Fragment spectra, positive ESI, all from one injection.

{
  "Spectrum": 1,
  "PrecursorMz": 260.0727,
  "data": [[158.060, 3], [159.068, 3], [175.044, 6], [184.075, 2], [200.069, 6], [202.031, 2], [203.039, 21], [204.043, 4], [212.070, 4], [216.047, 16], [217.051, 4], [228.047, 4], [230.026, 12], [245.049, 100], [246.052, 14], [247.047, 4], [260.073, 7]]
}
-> C14H14NO2S+; most likely C14H13NO2S as [M+H]+. No structure assigned. Retention time: 6.0 min.
Annotated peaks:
- 200.069 C12H10NO2+ loss of C2H4S
- 212.070 C13H10NO2+ loss of CH4S
- 216.047 C12H10NOS+ loss of C2H4O
- 228.047 C13H10NOS+ loss of CH4O
- 230.026 C12H8NO2S+ loss of C2H6
- 260.073 C14H14NO2S+ (precursor)

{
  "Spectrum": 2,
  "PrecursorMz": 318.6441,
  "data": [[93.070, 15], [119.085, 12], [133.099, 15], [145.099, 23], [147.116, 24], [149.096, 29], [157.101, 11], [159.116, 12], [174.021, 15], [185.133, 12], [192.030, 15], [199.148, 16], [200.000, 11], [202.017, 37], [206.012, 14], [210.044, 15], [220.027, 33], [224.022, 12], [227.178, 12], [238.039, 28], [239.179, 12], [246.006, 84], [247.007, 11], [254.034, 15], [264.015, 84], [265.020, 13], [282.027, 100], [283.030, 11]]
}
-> Unassigned. Retention time: 5.9 min.

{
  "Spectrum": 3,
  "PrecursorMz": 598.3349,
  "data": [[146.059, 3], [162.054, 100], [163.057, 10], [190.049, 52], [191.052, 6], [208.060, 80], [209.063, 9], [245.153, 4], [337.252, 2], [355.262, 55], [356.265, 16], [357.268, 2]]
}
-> Ranked ion formulas (unconfirmed): C34H48NO8+, score 0.19. Retention time: 5.9 min.

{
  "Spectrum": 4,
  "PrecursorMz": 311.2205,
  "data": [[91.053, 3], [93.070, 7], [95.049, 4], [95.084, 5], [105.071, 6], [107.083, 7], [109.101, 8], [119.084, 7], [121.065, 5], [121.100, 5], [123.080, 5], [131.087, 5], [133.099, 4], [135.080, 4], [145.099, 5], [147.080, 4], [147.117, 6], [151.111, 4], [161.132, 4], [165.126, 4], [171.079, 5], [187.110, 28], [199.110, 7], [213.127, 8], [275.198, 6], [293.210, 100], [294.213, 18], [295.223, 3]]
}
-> The ion is C18H31O4+. This scan alone may not settle the call. Retention time: 6.3 min.
Annotated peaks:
- 93.070 C7H9+
- 95.049 C6H7O+
- 95.084 C7H11+
- 105.071 C8H9+
- 107.083 C8H11+
- 109.101 C8H13+
- 119.084 C9H11+ loss of C9H20O4
- 121.065 C8H9O+ loss of C10H22O3
- 121.100 C9H13+ loss of C9H18O4
- 123.080 C8H11O+ loss of C10H20O3
- 131.087 C10H11+ loss of C8H20O4
- 147.117 C11H15+ loss of C7H16O4
- 151.111 C10H15O+ loss of C8H16O3
- 165.126 C11H17O+ loss of C7H14O3
- 171.079 C12H11O+ loss of C6H20O3
- 213.127 C15H17O+ loss of C3H14O3
- 275.198 C18H27O2+ loss of 2 H2O
- 293.210 C18H29O3+ loss of H2O

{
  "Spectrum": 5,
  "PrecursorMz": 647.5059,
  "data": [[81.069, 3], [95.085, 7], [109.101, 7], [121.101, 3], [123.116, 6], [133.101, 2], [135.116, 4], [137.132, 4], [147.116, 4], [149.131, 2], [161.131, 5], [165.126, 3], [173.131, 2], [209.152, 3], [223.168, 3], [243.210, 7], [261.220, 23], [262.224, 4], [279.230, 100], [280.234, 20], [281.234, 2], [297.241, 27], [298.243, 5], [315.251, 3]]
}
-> Tentative composition C36H71O9+. Retention time: 6.2 min.
Annotated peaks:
- 95.085 C7H11+
- 109.101 C8H13+
- 123.116 C9H15+
- 161.131 C12H17+
- 243.210 C18H27+
- 261.220 C18H29O+
- 279.230 C18H31O2+
- 297.241 C18H33O3+

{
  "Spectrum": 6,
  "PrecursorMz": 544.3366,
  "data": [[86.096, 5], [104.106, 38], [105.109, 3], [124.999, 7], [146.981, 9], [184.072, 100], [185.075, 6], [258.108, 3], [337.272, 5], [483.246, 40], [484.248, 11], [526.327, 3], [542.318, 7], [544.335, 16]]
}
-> Likely the lipid LPC 20:4 (C28H50NO7P, [M+H]+). Retention time: 6.4 min.
Annotated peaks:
- 86.096 C5H12N+
- 104.106 C5H14NO+
- 124.999 C2H6O4P+
- 184.072 C5H15NO4P+
- 337.272 C21H37O3+
- 544.335 C28H51NO7P+ (precursor)

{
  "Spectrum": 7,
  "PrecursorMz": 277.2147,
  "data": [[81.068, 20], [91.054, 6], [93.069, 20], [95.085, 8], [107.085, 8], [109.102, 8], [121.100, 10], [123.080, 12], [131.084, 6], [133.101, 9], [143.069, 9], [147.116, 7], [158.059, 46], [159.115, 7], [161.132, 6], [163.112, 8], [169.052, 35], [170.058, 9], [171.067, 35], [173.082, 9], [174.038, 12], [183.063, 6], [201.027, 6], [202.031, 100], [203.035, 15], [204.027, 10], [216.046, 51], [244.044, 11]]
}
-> The ion is C18H29O2+. This scan alone may not settle the call. Much of the strong signal is not assigned to this ion. Retention time: 6.0 min.

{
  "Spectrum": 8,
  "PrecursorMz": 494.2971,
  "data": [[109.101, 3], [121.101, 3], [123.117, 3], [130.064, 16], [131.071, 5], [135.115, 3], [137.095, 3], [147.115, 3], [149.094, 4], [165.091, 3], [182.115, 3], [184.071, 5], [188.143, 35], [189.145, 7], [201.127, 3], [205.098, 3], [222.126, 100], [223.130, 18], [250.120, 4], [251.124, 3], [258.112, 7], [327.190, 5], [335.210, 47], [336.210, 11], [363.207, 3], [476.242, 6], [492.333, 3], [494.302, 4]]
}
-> C29H40N3O4+; most likely C29H39N3O4 as [M+H]+. No structure assigned. Likely class: Carboxylic acids and derivatives. Retention time: 6.4 min.
Annotated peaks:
- 130.064 C9H8N+
- 131.071 C6H11O3+
- 149.094 C10H13O+
- 184.071 C7H10N3O3+
- 188.143 C13H18N+
- 222.126 C16H16N+
- 258.112 C15H16NO3+
- 327.190 C21H27O3+ loss of C8H13N3O
- 335.210 C22H27N2O+ loss of C7H13NO3
- 494.302 C29H40N3O4+ (precursor)

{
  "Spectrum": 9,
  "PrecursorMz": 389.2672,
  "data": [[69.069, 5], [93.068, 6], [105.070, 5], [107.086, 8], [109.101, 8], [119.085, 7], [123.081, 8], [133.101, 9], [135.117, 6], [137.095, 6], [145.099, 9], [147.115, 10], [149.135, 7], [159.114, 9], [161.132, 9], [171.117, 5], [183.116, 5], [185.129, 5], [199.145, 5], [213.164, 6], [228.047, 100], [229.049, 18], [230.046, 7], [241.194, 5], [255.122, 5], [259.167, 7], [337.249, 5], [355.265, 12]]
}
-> Tentative composition C24H37O4+. This scan alone may not settle the call. Much of the strong signal is not assigned to this ion. Retention time: 5.9 min.

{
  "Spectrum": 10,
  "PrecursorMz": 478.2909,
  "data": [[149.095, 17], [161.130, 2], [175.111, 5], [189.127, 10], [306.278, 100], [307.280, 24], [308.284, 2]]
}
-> [M+H]+ of C23H44NO7P; a weak lead is GP-NAE 18:2, CCCCCC=CCC=CCCCCCCCC(=O)NCCOP(=O)(O)OCC(O)CO or something close to it. Likely class: Glycerophospholipids. Retention time: 6.2 min.
Possible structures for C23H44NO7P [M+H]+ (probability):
- GP-NAE 18:2, CCCCCC=CCC=CCCCCCCCC(=O)NCCOP(=O)(O)OCC(O)CO 55%
- CCCCCC=CCC=CCCCCCCCC(=O)C(CN)OP(=O)(O)OCC(O)CO 4%
- not listed 41%
Annotated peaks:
- 149.095 C10H13O+
- 175.111 C12H15O+
- 189.127 C13H17O+
- 306.278 C20H36NO+ loss of C3H9O6P

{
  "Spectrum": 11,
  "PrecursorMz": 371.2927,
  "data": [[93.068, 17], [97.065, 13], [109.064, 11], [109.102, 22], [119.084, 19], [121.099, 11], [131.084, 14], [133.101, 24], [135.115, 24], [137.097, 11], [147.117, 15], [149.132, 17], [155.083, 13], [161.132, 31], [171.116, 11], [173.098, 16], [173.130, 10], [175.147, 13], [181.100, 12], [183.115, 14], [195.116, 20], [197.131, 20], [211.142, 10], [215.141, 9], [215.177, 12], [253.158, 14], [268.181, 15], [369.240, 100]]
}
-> The ion is C25H39O2+. Likely class: Steroids and steroid derivatives. This scan alone may not settle the call. Retention time: 6.4 min.
Possible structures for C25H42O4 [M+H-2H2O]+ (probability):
- CC(CC(C)C1CCC2C3C(O)CC4CC(O)CCC4(C)C3CCC12C)C(=O)O 7%
- Homochenodeoxycholic acid, CC(CCCC(=O)O)C1CCC2C3C(O)CC4CC(O)CCC4(C)C3CCC12C 4%
- not listed 89%
Annotated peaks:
- 93.068 C7H9+
- 97.065 C6H9O+
- 109.064 C7H9O+
- 109.102 C8H13+
- 119.084 C9H11+
- 131.084 C10H11+
- 133.101 C10H13+
- 135.115 C10H15+
- 137.097 C9H13O+
- 147.117 C11H15+
- 149.132 C11H17+
- 155.083 C12H11+
- 161.132 C12H17+
- 171.116 C13H15+
- 173.130 C13H17+ loss of C12H22O2
- 175.147 C13H19+ loss of C12H20O2
- 181.100 C14H13+ loss of C11H26O2
- 183.115 C14H15+ loss of C11H24O2
- 195.116 C15H15+ loss of C10H24O2
- 197.131 C15H17+ loss of C10H22O2
- 215.141 C15H19O+ loss of C10H20O
- 215.177 C16H23+ loss of C9H16O2

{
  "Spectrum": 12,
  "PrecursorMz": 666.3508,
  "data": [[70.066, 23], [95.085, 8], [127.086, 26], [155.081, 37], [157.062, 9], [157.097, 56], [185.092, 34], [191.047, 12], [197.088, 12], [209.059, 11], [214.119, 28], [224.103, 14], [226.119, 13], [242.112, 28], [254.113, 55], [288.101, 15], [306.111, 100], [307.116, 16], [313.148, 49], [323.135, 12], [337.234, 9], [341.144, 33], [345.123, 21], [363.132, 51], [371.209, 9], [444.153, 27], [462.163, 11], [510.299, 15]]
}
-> Low-mass fragments fit 70.066 C4H8N+. Often a marker: 70.066 (proline immonium); isomers are possible. Retention time: 5.9 min.

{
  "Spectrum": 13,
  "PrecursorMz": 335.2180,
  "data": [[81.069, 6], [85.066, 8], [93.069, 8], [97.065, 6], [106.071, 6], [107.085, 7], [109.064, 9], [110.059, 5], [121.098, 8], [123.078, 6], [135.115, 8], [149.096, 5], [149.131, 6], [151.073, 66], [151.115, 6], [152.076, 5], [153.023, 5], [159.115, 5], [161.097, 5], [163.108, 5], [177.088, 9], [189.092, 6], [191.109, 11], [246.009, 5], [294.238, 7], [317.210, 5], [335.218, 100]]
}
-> Tentative composition C20H31O4+. This scan alone may not settle the call. Retention time: 5.9 min.
Annotated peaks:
- 81.069 C6H9+
- 85.066 C5H9O+
- 93.069 C7H9+
- 97.065 C6H9O+
- 107.085 C8H11+
- 109.064 C7H9O+
- 135.115 C10H15+
- 149.096 C10H13O+ loss of C10H18O3
- 149.131 C11H17+ loss of C9H14O4
- 151.073 C9H11O2+ loss of C11H20O2
- 159.115 C12H15+ loss of C8H16O4
- 161.097 C11H13O+ loss of C9H18O3
- 177.088 C11H13O2+ loss of C9H18O2
- 189.092 C12H13O2+ loss of C8H18O2
- 317.210 C20H29O3+ loss of H2O
- 335.218 C20H31O4+ (precursor)

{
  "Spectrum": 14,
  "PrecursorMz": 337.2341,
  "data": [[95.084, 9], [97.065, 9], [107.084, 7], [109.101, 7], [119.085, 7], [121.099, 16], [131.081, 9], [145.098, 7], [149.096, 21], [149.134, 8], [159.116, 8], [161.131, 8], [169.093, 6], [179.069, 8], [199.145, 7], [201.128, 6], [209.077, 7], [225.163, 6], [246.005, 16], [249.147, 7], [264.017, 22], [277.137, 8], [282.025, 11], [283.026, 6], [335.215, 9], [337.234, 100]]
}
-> Tentative composition C20H33O4+. This scan alone may not settle the call. Retention time: 5.9 min.

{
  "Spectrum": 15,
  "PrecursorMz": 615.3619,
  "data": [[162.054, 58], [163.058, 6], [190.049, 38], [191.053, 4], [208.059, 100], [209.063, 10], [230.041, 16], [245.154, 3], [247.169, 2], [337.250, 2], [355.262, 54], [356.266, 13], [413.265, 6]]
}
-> Tentative composition C34H51N2O8+. Likely class: Steroids and steroid derivatives. Retention time: 5.9 min.
Annotated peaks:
- 162.054 C9H8NO2+
- 190.049 C10H8NO3+
- 208.059 C10H10NO4+
- 355.262 C24H35O2+

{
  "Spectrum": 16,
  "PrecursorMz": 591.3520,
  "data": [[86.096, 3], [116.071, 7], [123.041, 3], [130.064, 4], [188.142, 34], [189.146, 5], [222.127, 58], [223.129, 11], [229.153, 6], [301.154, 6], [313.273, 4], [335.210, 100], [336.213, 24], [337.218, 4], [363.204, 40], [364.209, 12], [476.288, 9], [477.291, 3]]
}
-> Tentative composition C34H47N4O5+. Retention time: 6.4 min.
Annotated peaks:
- 116.071 C5H10NO2+
- 188.142 C13H18N+
- 222.127 C16H16N+
- 229.153 C11H21N2O3+
- 476.288 C29H38N3O3+ loss of C5H9NO2

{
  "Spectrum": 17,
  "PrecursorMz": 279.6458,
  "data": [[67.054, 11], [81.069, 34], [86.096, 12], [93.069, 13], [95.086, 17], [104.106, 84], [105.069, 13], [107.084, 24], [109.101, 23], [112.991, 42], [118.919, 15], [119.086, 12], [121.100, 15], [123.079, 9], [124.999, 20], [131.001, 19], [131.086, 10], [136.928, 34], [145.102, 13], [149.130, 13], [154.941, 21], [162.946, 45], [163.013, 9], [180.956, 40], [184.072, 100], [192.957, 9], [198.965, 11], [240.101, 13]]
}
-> No confident match or formula. Retention time: 6.4 min.

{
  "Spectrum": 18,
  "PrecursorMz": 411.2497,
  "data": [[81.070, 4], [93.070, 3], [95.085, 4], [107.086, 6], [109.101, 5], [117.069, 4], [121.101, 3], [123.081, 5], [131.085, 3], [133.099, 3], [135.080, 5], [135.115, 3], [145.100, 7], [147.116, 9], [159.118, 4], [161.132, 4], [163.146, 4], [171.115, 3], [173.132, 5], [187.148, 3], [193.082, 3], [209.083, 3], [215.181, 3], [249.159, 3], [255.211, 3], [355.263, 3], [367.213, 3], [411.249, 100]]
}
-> Tentative composition C24H36NaO4+. This scan alone may not settle the call. Retention time: 5.8 min.
Annotated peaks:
- 81.070 C6H9+
- 93.070 C7H9+
- 95.085 C7H11+
- 107.086 C8H11+
- 109.101 C8H13+
- 117.069 C9H9+
- 121.101 C9H13+
- 123.081 C8H11O+
- 131.085 C10H11+
- 135.080 C9H11O+
- 147.116 C11H15+
- 159.118 C12H15+
- 161.132 C12H17+
- 173.132 C13H17+
- 187.148 C14H19+
- 193.082 C9H14NaO3+
- 215.181 C16H23+ loss of C8H13NaO4
- 255.211 C19H27+ loss of C5H9NaO4
- 411.249 C24H36NaO4+ (precursor)

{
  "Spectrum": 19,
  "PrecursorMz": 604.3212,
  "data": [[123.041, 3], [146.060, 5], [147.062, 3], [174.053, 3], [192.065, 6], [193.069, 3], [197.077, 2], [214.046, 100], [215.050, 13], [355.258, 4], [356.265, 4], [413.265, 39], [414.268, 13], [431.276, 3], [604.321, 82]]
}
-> Tentative composition C34H47NNaO7+. Retention time: 6.2 min.
Possible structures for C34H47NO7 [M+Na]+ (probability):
- CC(CCC(=O)O)C1CCC2C3C(O)CC4CC(OC(=O)CC5C(=O)Nc6ccccc65)CCC4(C)C3CC(O)C12C (in silico) 23%
- not listed 77%
Annotated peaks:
- 146.060 C9H8NO+
- 192.065 C10H10NO3+
- 604.321 C34H47NNaO7+ (precursor)

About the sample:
Sample origin: Mus musculus
Mass spectrometer: maXis
Study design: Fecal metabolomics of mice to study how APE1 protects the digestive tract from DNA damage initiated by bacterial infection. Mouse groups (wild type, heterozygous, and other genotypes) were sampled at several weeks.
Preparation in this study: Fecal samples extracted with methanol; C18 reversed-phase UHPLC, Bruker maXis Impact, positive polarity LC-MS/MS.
Extract: methanol
Material: feces
Method: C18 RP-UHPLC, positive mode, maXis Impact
Project: SEED Mouse Fecal
Tags: mouse, fecal, SEED
